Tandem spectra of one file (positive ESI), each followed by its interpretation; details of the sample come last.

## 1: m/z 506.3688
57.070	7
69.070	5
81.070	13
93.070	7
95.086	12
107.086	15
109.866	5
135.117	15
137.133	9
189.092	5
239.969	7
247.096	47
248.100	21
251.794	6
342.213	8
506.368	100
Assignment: Small ions: 137.133 C10H17+, 107.086 C8H11+, 95.086 C7H11+, 93.070 C7H9+, 81.070 C6H9+, 69.070 C5H9+, 57.070 C4H9+. No confident formula. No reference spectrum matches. Eluted at 544 s.

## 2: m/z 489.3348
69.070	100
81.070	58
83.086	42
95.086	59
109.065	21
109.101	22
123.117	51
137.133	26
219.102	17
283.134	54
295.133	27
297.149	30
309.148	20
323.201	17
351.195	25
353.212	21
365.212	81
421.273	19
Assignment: Small ions: 137.133 C10H17+, 109.101 C8H13+, 109.065 C7H9O+, 95.086 C7H11+, 83.086 C6H11+, 81.070 C6H9+, 69.070 C5H9+. No confident formula. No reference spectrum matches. Eluted at 546 s.

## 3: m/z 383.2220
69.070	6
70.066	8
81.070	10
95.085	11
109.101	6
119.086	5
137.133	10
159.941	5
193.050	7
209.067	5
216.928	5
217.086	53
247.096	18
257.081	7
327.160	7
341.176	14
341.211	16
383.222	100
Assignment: Neutral losses: C2H2O to 341.211, C3H6 to 341.176, C4H8 to 327.160. Small ions: 137.133 C10H17+, 109.101 C8H13+, 95.085 C7H11+, 81.070 C6H9+, 70.066 C4H8N+, 69.070 C5H9+. No confident formula. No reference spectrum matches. Eluted at 547 s.

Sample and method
Source given for the study: environmental samples
Mass spectrometer: Q Exactive
Preparation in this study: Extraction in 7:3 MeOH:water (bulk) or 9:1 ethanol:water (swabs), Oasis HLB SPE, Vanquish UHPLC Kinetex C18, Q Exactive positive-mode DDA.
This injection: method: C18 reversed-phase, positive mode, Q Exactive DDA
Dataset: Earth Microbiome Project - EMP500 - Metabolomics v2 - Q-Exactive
